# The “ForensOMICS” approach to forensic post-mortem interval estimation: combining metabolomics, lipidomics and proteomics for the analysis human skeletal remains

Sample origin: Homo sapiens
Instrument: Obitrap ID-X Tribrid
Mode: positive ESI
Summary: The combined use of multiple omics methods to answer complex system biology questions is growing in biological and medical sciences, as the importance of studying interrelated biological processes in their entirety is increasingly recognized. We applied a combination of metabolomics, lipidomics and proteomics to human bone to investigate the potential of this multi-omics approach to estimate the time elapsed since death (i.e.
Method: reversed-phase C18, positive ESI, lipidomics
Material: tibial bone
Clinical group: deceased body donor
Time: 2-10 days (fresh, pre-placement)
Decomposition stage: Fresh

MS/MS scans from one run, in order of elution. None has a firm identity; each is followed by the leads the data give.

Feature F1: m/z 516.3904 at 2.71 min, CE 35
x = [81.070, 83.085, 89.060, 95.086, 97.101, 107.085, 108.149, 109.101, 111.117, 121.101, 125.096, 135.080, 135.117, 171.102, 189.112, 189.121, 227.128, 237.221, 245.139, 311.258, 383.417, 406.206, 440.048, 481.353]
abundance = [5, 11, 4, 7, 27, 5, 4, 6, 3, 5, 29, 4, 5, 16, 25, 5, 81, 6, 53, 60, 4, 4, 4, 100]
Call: Tentative composition C28H54NO7+.
Peak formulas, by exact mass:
481.353 C28H49O6+
311.258 C19H35O3+
245.139 C12H21O5+
237.221 C16H29O+
227.128 C12H19O4+
189.112 C9H17O4+
171.102 C9H15O3+
125.096 C8H13O+
109.101 C8H13+
107.085 C8H11+
97.101 C7H13+
95.086 C7H11+
83.085 C6H11+
81.070 C6H9+

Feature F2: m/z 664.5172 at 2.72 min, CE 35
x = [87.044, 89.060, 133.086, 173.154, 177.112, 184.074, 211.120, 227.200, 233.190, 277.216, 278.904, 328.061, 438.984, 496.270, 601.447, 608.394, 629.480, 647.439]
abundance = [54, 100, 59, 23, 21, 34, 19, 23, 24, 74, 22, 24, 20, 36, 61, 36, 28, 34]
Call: Precursor loses H2O + NH3 to 629.480. Small ions: 173.154 C10H21O2+, 89.060 C4H9O2+, 87.044 C4H7O2+. Often a marker: 89.060 (polyethylene glycol unit); isomers are possible. Formula: undetermined. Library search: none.

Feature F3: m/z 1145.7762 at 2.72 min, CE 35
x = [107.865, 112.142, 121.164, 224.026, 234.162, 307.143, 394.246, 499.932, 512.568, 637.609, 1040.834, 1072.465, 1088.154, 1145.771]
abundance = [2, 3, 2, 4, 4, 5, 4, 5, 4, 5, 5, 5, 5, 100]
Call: Tentative composition C56H114NaO21+. Another ion of the same compound would help confirm this.

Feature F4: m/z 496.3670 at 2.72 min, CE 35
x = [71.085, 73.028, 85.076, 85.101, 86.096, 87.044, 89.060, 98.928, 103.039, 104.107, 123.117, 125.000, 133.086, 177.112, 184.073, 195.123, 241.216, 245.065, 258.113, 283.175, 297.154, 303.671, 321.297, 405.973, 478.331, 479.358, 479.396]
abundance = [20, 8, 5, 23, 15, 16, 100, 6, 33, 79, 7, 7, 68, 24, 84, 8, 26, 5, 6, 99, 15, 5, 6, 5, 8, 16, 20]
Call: Small ions: 123.117 C9H15+, 104.107 C5H14NO+, 103.039 C4H7O3+, 89.060 C4H9O2+, 87.044 C4H7O2+, 86.096 C5H12N+, 85.101 C6H13+, 73.028 C3H5O2+, 71.085 C5H11+. Often a marker: 104.107 (choline), 89.060 (polyethylene glycol unit); isomers are possible. Formula: undetermined. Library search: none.

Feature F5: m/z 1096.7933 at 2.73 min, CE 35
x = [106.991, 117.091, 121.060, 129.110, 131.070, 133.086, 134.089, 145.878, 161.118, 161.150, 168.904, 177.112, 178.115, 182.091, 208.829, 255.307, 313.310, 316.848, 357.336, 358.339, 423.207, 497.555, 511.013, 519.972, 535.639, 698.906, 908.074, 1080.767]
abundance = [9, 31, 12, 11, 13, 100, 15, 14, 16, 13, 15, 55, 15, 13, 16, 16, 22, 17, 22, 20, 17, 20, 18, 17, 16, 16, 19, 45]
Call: Small ions: 161.118 C8H17O3+, 117.091 C6H13O2+. Formula: undetermined. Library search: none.

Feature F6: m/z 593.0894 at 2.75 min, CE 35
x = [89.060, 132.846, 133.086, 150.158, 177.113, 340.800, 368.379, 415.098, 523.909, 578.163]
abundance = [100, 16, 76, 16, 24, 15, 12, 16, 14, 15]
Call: Small ions: 89.060 C4H9O2+. Often a marker: 89.060 (polyethylene glycol unit); isomers are possible. Formula: undetermined. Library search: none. The spectrum may be mixed.

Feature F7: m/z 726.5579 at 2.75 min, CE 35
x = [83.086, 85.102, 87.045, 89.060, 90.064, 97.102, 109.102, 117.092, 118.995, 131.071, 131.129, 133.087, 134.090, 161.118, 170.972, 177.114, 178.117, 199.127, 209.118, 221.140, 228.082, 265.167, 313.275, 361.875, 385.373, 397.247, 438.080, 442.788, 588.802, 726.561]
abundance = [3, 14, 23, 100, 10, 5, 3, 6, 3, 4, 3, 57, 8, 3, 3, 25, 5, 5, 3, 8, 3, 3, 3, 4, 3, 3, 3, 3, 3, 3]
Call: Small ions: 117.092 C6H13O2+, 97.102 C7H13+, 89.060 C4H9O2+, 87.045 C4H7O2+, 85.102 C6H13+. Often a marker: 89.060 (polyethylene glycol unit); isomers are possible. Formula: undetermined. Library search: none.

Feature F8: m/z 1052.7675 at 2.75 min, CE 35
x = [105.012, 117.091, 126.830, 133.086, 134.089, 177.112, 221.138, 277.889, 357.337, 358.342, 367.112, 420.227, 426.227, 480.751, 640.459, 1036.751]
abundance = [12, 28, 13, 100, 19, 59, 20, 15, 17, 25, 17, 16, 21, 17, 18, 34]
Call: Small ions: 117.091 C6H13O2+. Formula: undetermined. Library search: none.

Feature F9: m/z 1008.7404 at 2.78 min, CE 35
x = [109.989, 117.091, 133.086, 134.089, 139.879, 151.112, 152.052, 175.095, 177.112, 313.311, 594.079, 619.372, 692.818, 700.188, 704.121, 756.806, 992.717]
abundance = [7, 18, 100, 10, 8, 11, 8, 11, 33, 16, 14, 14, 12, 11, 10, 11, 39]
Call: Small ions: 151.112 C10H15O+, 117.091 C6H13O2+. Formula: undetermined. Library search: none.

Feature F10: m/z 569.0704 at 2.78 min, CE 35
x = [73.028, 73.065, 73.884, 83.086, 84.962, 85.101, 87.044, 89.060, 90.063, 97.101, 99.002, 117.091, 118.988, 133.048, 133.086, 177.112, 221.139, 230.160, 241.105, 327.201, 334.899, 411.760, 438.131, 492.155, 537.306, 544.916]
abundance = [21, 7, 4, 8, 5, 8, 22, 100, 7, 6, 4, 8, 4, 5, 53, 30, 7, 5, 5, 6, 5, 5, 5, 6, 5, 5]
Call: Small ions: 117.091 C6H13O2+, 97.101 C7H13+, 89.060 C4H9O2+, 87.044 C4H7O2+, 85.101 C6H13+, 83.086 C6H11+, 73.065 C4H9O+, 73.028 C3H5O2+. Often a marker: 89.060 (polyethylene glycol unit); isomers are possible. Candidate ion formulas, none certain: C25H22KO13+ (score 0.24, explains 73%); C24H22ClO14+ (score 0.14, explains 69%). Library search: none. The spectrum may be mixed.

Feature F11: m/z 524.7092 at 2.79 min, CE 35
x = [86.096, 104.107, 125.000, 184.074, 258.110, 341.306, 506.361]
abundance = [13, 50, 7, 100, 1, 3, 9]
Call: Small ions: 104.107 C5H14NO+, 86.096 C5H12N+. Often a marker: 104.107 (choline); isomers are possible. Formula: undetermined. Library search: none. The spectrum may be mixed.

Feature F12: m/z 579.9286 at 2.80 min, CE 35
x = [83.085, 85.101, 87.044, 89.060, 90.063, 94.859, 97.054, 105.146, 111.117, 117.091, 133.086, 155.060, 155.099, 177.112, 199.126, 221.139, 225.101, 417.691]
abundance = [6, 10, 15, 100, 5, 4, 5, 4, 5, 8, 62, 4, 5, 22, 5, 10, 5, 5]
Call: Small ions: 117.091 C6H13O2+, 111.117 C8H15+, 89.060 C4H9O2+, 87.044 C4H7O2+, 85.101 C6H13+, 83.085 C6H11+. Often a marker: 89.060 (polyethylene glycol unit); isomers are possible. Formula: undetermined. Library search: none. The spectrum may be mixed.

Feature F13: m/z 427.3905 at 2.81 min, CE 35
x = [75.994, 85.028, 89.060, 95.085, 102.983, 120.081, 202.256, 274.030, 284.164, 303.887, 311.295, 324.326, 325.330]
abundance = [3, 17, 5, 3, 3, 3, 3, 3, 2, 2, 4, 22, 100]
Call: Tentative composition C25H51N2O3+. A better scan would help confirm this. Much of the strong signal is not assigned to this ion.

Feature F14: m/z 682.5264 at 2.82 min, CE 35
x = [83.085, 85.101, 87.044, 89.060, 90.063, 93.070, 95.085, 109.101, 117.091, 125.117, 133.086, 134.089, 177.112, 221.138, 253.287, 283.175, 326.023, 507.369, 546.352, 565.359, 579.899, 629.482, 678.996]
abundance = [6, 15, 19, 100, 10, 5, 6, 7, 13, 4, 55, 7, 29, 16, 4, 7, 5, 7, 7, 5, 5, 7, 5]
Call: Likely formula C39H68O8 ([M+NH4]+, ion C39H72NO8+). Another ion of the same compound would help confirm this. The spectrum may be mixed.
Peak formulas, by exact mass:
507.369 C30H51O6+
283.175 C12H27O7+
117.091 C6H13O2+
109.101 C8H13+
95.085 C7H11+
93.070 C7H9+
87.044 C4H7O2+
85.101 C6H13+
83.085 C6H11+

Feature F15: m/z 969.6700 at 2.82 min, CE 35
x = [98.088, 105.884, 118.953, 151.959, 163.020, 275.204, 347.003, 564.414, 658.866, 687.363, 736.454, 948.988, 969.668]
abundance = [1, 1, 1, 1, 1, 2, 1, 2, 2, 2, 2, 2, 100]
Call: Tentative composition C48H98NaO17+. Another ion of the same compound would help confirm this.
